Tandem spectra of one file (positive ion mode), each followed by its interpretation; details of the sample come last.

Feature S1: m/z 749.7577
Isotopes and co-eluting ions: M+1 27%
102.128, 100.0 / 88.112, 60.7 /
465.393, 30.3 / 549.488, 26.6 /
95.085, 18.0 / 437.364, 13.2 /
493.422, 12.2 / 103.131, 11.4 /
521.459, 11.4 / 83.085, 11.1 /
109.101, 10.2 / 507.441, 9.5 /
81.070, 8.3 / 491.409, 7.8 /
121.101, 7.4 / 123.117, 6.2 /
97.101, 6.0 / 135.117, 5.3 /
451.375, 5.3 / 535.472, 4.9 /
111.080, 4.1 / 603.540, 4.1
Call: Tentative composition C49H98NO3+. The selected precursor is its M+1 isotope peak. Eluted at 20.0 min. CE 30.

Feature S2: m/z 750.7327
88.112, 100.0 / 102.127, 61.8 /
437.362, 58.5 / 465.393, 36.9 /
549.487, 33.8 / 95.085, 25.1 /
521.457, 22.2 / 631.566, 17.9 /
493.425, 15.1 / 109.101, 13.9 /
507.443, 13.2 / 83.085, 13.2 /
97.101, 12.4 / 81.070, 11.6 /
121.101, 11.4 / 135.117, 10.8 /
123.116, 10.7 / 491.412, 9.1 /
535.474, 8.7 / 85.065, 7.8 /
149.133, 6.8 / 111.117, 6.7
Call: By mass alone: 135.117 C10H15+, 123.116 C9H15+, 121.101 C9H13+, 111.117 C8H15+, 109.101 C8H13+, 102.127 C6H16N+, 97.101 C7H13+, 95.085 C7H11+, 88.112 C5H14N+, 85.065 C5H9O+, 83.085 C6H11+, 81.070 C6H9+. Formula candidates: C48H96NO4+ (54% of fragment height). The spectrum may be mixed. Eluted at 20.0 min. CE 30.

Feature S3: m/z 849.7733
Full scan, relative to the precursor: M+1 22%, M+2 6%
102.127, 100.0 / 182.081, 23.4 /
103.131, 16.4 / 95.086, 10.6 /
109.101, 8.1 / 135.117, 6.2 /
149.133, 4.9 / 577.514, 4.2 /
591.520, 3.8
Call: Tentative composition C53H102NO6+. The selected precursor is its M+1 isotope peak. Eluted at 20.0 min. CE 30.

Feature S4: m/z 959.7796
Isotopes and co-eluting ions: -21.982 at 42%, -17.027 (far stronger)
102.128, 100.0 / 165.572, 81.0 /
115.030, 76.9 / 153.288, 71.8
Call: Ion formula C61H103N2O6+; adduct and structure open. This ion alone may not settle the call. Eluted at 20.0 min. CE 30.

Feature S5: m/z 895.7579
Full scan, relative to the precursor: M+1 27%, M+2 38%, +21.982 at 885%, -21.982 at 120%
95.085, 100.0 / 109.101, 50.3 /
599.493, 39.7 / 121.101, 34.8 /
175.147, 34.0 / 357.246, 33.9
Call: Tentative composition C57H100NO6+. Eluted at 20.0 min. CE 30.

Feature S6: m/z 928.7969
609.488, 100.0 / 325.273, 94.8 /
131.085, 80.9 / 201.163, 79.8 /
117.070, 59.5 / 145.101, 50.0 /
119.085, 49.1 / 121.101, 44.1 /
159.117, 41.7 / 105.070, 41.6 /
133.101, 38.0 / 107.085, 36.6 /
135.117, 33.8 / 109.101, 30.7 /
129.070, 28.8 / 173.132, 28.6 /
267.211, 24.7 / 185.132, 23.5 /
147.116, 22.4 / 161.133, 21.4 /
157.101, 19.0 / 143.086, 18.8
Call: By mass alone: 173.132 C13H17+, 161.133 C12H17+, 159.117 C12H15+, 147.116 C11H15+, 145.101 C11H13+, 143.086 C11H11+, 135.117 C10H15+, 133.101 C10H13+, 131.085 C10H11+, 129.070 C10H9+, 121.101 C9H13+, 119.085 C9H11+, 117.070 C9H9+, 109.101 C8H13+, 107.085 C8H11+, 105.070 C8H9+. The spectrum may be mixed. Eluted at 20.0 min. CE 30.

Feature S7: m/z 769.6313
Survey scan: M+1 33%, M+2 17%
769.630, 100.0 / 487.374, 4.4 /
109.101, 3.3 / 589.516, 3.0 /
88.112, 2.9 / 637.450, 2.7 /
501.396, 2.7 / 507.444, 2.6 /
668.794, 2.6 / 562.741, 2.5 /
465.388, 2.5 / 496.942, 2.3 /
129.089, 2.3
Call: Ion formula C47H86NaO6+; adduct and structure open. A better scan would help confirm this. Eluted at 20.0 min. CE 30.

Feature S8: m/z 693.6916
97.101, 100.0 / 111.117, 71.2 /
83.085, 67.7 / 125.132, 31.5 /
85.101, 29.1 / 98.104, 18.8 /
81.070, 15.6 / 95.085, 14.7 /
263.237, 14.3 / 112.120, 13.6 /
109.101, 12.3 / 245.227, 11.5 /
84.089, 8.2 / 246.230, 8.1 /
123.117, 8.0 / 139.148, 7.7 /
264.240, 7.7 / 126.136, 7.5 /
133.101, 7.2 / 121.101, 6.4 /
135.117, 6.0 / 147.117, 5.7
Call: By mass alone: 139.148 C10H19+, 135.117 C10H15+, 133.101 C10H13+, 125.132 C9H17+, 123.117 C9H15+, 111.117 C8H15+, 109.101 C8H13+, 97.101 C7H13+, 95.085 C7H11+, 85.101 C6H13+, 83.085 C6H11+, 81.070 C6H9+. Formula candidates: C49H89O+ (71% of fragment height). The spectrum may be mixed. Eluted at 20.1 min. CE 30.

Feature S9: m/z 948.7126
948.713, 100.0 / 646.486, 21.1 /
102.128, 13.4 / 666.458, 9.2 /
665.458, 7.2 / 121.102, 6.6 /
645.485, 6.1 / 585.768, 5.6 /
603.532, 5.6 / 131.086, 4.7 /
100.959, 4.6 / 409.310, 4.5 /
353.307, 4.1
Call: Ion formula C61H96NaO6+; adduct and structure open. The selected precursor is its M+1 isotope peak. The spectrum may be mixed. Eluted at 20.1 min. CE 30.

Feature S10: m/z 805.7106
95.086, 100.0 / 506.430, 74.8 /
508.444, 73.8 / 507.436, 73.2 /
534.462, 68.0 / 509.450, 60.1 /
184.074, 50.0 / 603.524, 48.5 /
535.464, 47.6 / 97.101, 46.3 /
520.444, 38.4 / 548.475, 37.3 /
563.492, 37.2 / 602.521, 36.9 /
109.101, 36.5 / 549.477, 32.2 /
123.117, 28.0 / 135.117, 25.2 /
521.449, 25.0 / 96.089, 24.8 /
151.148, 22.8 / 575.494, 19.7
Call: By mass alone: 151.148 C11H19+, 109.101 C8H13+, 97.101 C7H13+, 95.086 C7H11+. Eluted at 20.2 min. CE 30.

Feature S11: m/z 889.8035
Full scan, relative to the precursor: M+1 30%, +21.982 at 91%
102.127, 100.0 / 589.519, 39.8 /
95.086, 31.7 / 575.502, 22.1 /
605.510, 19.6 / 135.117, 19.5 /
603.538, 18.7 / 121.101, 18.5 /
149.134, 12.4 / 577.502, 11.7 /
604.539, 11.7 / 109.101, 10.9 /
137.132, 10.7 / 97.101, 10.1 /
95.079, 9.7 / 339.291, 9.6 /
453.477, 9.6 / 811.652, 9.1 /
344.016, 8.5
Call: Tentative composition C56H106NO6+. The selected precursor is its M+1 isotope peak. Eluted at 20.2 min. CE 30.

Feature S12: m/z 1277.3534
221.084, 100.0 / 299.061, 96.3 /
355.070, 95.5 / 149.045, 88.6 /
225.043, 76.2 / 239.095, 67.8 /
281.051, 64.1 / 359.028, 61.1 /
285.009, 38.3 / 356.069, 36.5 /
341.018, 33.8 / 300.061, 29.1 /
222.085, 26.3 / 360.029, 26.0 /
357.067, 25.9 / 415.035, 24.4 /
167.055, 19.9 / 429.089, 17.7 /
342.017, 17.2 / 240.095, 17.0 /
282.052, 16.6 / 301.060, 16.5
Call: By mass alone: 149.045 C5H9O5+. Eluted at 20.3 min. CE 30.

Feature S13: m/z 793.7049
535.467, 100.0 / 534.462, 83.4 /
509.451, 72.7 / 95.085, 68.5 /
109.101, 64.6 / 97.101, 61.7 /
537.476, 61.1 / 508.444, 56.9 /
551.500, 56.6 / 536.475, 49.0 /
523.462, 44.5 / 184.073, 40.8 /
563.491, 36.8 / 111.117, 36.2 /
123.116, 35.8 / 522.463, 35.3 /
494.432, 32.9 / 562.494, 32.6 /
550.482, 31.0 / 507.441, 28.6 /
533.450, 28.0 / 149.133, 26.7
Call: By mass alone: 123.116 C9H15+, 111.117 C8H15+, 109.101 C8H13+, 97.101 C7H13+, 95.085 C7H11+. Eluted at 20.3 min. CE 30.

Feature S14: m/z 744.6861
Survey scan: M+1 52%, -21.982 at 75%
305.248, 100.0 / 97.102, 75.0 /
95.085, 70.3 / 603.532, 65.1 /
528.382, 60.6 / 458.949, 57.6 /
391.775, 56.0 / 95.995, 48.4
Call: Tentative composition C48H90NO4+. Eluted at 20.3 min. CE 30.

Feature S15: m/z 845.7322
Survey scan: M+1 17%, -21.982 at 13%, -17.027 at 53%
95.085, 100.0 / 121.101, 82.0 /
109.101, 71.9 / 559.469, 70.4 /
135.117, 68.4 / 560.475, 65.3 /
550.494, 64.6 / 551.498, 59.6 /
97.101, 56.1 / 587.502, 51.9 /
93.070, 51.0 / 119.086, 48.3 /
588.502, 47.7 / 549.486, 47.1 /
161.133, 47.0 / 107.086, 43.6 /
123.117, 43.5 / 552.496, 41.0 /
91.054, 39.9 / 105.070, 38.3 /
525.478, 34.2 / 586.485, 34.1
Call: Tentative composition C52H97N2O6+. This ion alone may not settle the call. Eluted at 20.3 min. CE 30.
Peak formulas, by exact mass: m/z 91.054 C7H7+; m/z 93.070 C7H9+; m/z 95.085 C7H11+; m/z 97.101 C7H13+; m/z 105.070 C8H9+; m/z 107.086 C8H11+; m/z 109.101 C8H13+; m/z 119.086 C9H11+; m/z 121.101 C9H13+; m/z 123.117 C9H15+; m/z 135.117 C10H15+; m/z 161.133 C12H17+; m/z 525.478 C35H61N2O+; m/z 549.486 C35H65O4+; m/z 587.502 C38H67O4+

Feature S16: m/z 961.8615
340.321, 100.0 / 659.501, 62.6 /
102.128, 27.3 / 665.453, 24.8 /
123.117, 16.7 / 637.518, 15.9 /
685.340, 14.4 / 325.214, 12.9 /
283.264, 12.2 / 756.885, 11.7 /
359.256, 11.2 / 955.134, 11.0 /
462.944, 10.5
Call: By mass alone: 123.117 C9H15+, 102.128 C6H16N+. The spectrum may be mixed. Eluted at 20.3 min. CE 30.

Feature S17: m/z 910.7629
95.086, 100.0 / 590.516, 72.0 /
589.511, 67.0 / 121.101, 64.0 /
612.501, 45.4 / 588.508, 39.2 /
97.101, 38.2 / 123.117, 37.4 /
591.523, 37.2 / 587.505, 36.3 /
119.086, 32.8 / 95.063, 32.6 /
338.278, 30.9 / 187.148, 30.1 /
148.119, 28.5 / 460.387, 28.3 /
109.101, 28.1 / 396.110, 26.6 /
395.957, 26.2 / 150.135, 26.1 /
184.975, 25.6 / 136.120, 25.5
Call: By mass alone: 123.117 C9H15+, 121.101 C9H13+, 109.101 C8H13+, 97.101 C7H13+, 95.086 C7H11+. Eluted at 20.4 min. CE 30.

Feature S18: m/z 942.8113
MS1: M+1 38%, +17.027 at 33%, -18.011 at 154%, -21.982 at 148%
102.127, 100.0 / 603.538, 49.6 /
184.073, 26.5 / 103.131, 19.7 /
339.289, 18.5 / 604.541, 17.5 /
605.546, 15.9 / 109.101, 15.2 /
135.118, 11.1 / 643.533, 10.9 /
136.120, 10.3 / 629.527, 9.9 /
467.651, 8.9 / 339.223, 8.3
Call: Tentative composition C59H108NO7+. This ion alone may not settle the call. Eluted at 20.4 min. CE 30.
Peak formulas, by exact mass: m/z 102.127 C6H16N+; m/z 109.101 C8H13+; m/z 135.118 C10H15+; m/z 184.073 C9H12O4+•; m/z 339.289 C21H39O3+

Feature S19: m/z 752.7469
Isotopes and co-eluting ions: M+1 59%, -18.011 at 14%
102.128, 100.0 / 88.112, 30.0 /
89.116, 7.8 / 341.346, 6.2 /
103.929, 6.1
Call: Tentative composition C48H98NO4+. A better scan would help confirm this. Eluted at 20.4 min. CE 30.

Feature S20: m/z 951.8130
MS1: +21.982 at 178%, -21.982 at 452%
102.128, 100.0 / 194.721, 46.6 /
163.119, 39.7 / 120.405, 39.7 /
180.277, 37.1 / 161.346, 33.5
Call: Tentative composition C60H107N2O6+. This ion alone may not settle the call. Eluted at 20.5 min. CE 30.

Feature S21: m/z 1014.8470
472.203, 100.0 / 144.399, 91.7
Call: Tentative composition C59H117NO9P+. This ion alone may not settle the call. Eluted at 20.5 min. CE 30.

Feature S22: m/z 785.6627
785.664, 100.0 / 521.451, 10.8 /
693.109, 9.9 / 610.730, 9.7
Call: Ion formula C48H90NaO6+; adduct and structure open. This ion alone may not settle the call. Eluted at 20.5 min. CE 30.

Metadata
Species: Caenorhabditis elegans
Instrument: Thermo Orbitrap ID-X Tribrid
Material: whole worms (day 1 adults)
Genotype: wild type
Method: positive mode lipidomics, C18
Time: day 1 adult
Medium: NGM plates with OP50, 51 mM NaCl
Sample: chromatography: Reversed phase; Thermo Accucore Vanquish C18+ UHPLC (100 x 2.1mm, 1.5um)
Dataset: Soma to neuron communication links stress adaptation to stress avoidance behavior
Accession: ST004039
